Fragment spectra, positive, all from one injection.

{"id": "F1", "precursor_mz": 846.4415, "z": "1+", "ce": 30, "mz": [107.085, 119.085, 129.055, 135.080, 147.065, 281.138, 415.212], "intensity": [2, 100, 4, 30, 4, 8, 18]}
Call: Ion formula probably C48H64NO12+. Another ion of the same compound would help confirm this. Confidence 0.69. RT 76 s.
Annotated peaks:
m/z 119.085 C9H11+
m/z 135.080 C9H11O+
m/z 281.138 C15H21O5+
m/z 415.212 C24H31O6+

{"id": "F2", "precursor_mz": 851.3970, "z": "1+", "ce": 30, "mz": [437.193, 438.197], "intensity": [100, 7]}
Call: Ion formula probably C48H60NaO12+. Confidence 0.62. RT 76 s.
Annotated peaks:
m/z 437.193 C24H30NaO6+

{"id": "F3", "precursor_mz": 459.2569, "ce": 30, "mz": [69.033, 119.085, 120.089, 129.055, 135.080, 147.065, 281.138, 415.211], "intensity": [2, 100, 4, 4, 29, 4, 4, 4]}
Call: Fragments with one fitting formula: 135.080 C9H11O+, 119.085 C9H11+. RT 76 s.

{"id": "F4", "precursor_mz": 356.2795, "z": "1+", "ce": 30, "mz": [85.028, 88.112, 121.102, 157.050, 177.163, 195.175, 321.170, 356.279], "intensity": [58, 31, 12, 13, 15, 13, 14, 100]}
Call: Tentatively the lipid CAR 13:1 (C20H38NO4, [M]+). Confidence 0.55. RT 76 s.
Annotated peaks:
m/z 85.028 C4H5O2+
m/z 88.112 C5H14N+
m/z 121.102 C9H13+
m/z 177.163 C13H21+ loss of C7H17NO4
m/z 195.175 C13H23O+ loss of C7H15NO3
m/z 356.279 C20H38NO4+ precursor

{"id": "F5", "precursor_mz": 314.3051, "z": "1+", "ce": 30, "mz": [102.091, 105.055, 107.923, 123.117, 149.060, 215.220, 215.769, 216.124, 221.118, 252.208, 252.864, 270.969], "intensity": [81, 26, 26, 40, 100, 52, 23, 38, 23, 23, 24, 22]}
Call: Ion formula C19H40NO2+; adduct and structure open. A better scan would help confirm this. Some main peaks are unassigned, so the spectrum may be mixed. RT 76 s.

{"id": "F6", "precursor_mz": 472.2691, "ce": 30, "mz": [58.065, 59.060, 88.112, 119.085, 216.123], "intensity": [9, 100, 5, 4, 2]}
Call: Fragments with one fitting formula: 59.060 C2H7N2+, 58.065 C3H8N+. RT 76 s.

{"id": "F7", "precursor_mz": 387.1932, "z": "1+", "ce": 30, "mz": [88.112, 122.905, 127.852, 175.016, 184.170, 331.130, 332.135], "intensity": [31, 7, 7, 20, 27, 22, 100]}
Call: Losses from the precursor: C4H8 to 331.130. Fragments with one fitting formula: 88.112 C5H14N+. RT 76 s.

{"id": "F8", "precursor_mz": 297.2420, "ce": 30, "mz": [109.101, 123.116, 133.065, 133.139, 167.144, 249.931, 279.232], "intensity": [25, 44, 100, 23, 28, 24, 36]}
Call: Ion formula probably C18H33O3+. Confidence 0.82. RT 76 s.
Annotated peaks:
m/z 109.101 C8H13+ loss of C10H20O3
m/z 123.116 C9H15+ loss of C9H18O3
m/z 133.065 C9H9O+ loss of C9H24O2
m/z 279.232 C18H31O2+ loss of H2O

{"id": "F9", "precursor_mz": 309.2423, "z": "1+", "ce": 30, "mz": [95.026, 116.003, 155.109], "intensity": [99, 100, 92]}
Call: Ion formula C19H33O3+; adduct and structure open. A better scan would help confirm this. RT 76 s.

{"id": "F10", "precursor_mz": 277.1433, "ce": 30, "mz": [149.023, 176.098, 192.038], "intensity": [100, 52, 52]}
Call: Ion formula probably C16H21O4+. A better scan would help confirm this. The spectrum may be mixed. RT 76 s.

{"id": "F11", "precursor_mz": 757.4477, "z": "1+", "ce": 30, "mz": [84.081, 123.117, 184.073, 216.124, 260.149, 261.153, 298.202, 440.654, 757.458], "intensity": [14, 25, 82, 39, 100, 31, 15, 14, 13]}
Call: Fragments with one fitting formula: 123.117 C9H15+, 84.081 C5H10N+. RT 76 s.

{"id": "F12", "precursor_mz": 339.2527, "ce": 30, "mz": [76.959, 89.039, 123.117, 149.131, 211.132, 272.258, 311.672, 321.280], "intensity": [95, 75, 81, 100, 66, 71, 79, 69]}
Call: Ion formula probably C20H35O4+. A better scan would help confirm this. Confidence 0.88. RT 77 s.
Annotated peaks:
m/z 89.039 C7H5+
m/z 123.117 C9H15+
m/z 149.131 C11H17+ loss of C9H18O4
m/z 211.132 C12H19O3+ loss of C8H16O

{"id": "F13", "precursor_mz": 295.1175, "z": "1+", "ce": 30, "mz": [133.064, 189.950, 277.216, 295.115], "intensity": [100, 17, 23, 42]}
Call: Ion formula C15H19O6+; adduct and structure open. A better scan would help confirm this. Confidence 0.97. RT 77 s.
Annotated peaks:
m/z 133.064 C9H9O+ loss of C6H10O5
m/z 295.115 C15H19O6+ precursor

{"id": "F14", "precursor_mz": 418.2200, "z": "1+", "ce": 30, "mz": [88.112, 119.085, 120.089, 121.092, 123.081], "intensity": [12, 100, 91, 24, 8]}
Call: Fragments with one fitting formula: 119.085 C9H11+, 88.112 C5H14N+. The spectrum may be mixed. RT 77 s.

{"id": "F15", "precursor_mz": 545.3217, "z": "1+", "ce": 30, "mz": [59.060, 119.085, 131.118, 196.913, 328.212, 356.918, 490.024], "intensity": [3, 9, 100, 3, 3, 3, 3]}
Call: Fragments with one fitting formula: 131.118 C6H15N2O+, 119.085 C9H11+. Tentative formulas, best first: C30H45N2O7+ 0.24. RT 77 s.

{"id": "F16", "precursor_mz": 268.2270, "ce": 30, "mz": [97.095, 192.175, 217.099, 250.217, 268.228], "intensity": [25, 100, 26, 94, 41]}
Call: Ion formula C16H30NO2+; adduct and structure open. A better scan would help confirm this. RT 78 s.

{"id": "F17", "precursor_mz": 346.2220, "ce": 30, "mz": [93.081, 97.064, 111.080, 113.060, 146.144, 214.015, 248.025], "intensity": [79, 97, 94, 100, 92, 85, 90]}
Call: Ion formula probably C17H32NO6+. A better scan would help confirm this. Some main peaks are unassigned, so the spectrum may be mixed. RT 78 s.

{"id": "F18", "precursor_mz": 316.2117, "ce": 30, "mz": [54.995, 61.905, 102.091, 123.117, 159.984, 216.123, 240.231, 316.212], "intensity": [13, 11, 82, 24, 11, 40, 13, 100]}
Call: [M+H]+ of C16H29NO5; best candidate, uncertain: COC(=O)CCC(=O)OCCN1C(C)(C)CC(O)CC1(C)C. A better scan would help confirm this. Confidence 0.57. RT 78 s.
Possible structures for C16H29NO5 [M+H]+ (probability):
COC(=O)CCC(=O)OCCN1C(C)(C)CC(O)CC1(C)C 0.57
C=C(CC(=O)OC)OOCCN1C(C)(C)CC(O)CC1(C)C 0.06
other 0.37
Annotated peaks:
m/z 102.091 C5H12NO+
m/z 123.117 C9H15+ loss of C7H15NO5
m/z 216.123 C10H18NO4+ loss of C6H12O
m/z 316.212 C16H30NO5+ precursor

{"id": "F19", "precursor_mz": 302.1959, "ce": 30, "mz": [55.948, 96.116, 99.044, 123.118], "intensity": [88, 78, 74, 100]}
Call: Ion formula C15H28NO5+; adduct and structure open. A better scan would help confirm this. The spectrum may be mixed. RT 78 s.

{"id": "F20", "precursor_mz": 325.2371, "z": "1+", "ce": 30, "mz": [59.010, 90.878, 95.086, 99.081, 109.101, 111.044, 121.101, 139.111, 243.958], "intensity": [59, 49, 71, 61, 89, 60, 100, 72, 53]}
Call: Ion formula probably C19H33O4+. A better scan would help confirm this. Confidence 0.71. The spectrum may be mixed. RT 78 s.
Annotated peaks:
m/z 95.086 C7H11+
m/z 99.081 C6H11O+
m/z 109.101 C8H13+
m/z 111.044 C6H7O2+
m/z 121.101 C9H13+
m/z 139.111 C9H15O+ loss of C10H18O3

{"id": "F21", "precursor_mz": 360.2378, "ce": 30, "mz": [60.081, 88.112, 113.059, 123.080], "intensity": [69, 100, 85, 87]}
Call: Ion formula probably C18H34NO6+. Confidence 0.54. The spectrum may be mixed. RT 78 s.
Annotated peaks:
m/z 60.081 C3H10N+
m/z 88.112 C5H14N+
m/z 113.059 C6H9O2+
m/z 123.080 C8H11O+

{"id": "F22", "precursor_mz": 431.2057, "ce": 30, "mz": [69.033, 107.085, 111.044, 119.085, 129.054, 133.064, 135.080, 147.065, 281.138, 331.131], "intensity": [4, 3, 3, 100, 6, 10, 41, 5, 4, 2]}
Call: Ion formula probably C24H31O7+. Confidence 0.58. The spectrum may be mixed. RT 78 s.
Annotated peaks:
m/z 69.033 C4H5O+
m/z 119.085 C9H11+
m/z 129.054 C6H9O3+
m/z 133.064 C9H9O+
m/z 135.080 C9H11O+
m/z 147.065 C6H11O4+

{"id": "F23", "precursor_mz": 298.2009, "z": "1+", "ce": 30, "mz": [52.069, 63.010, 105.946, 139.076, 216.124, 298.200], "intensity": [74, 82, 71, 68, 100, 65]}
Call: Ion formula C16H28NO4+; adduct and structure open. A better scan would help confirm this. The spectrum may be mixed. RT 78 s.

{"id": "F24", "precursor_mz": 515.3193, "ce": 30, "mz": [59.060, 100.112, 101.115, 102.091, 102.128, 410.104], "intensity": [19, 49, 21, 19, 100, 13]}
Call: Ion formula probably C30H44NO6+. What was isolated is the M+1 isotope of that ion. Confidence 0.79. The spectrum may be mixed. RT 78 s.

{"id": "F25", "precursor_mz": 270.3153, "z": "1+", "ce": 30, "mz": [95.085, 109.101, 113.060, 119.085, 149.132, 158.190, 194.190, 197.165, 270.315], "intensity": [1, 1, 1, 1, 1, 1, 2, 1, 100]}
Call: Ion formula probably C18H40N+. A better scan would help confirm this. RT 79 s.

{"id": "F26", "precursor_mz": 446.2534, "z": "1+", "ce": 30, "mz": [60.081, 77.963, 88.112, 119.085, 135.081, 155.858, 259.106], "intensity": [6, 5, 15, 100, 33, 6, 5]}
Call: Likely formula C25H32O6 ([M+NH4]+, ion C25H36NO6+). A better scan would help confirm this. Confidence 0.84. RT 79 s.
Possible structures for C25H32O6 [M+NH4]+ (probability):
Cc1ccc(C2OC(C(O)CO)C3OC(c4ccc(C)c(C)c4)OC(C)C3O2)cc1C 0.12
Cc1ccc(C2OC3COC(c4ccc(C(C)C)cc4)OC3C(C(O)CO)O2)cc1C 0.08
Cc1ccc(C2OCC3OC(c4ccc(C(C)C)cc4)OC(C(O)CO)C3O2)cc1C 0.05
other 0.75
Annotated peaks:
m/z 119.085 C9H11+
m/z 135.081 C9H11O+

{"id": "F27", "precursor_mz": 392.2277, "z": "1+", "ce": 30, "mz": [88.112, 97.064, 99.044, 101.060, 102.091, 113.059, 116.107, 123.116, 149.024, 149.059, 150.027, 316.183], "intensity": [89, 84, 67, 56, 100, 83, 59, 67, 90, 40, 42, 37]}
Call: Ion formula probably C18H34NO8+. Confidence 0.74. The spectrum may be mixed. RT 79 s.
Annotated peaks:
m/z 88.112 C5H14N+
m/z 97.064 C6H9O+
m/z 99.044 C5H7O2+
m/z 101.060 C5H9O2+
m/z 102.091 C5H12NO+
m/z 113.059 C6H9O2+
m/z 116.107 C6H14NO+
m/z 123.116 C9H15+
m/z 149.024 C8H5O3+
m/z 149.059 C9H9O2+

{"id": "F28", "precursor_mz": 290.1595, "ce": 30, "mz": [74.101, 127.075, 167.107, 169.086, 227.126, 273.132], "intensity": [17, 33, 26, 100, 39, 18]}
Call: Likely formula C13H20O6 ([M+NH4]+, ion C13H24NO6+). Confidence 0.83. RT 79 s.
Annotated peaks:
m/z 127.075 C7H11O2+ loss of C6H13NO4
m/z 167.107 C10H15O2+ loss of C3H9NO4
m/z 169.086 C9H13O3+ loss of C4H11NO3

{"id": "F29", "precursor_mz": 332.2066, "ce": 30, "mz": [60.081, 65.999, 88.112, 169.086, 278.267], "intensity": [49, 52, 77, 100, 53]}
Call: Ion formula probably C16H30NO6+. A better scan would help confirm this. Confidence 0.71. The spectrum may be mixed. RT 79 s.
Annotated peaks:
m/z 60.081 C3H10N+
m/z 88.112 C5H14N+
m/z 169.086 C9H13O3+ loss of C7H17NO3

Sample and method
Mass spectrometer: Thermo Orbitrap ID-X Tribrid
Study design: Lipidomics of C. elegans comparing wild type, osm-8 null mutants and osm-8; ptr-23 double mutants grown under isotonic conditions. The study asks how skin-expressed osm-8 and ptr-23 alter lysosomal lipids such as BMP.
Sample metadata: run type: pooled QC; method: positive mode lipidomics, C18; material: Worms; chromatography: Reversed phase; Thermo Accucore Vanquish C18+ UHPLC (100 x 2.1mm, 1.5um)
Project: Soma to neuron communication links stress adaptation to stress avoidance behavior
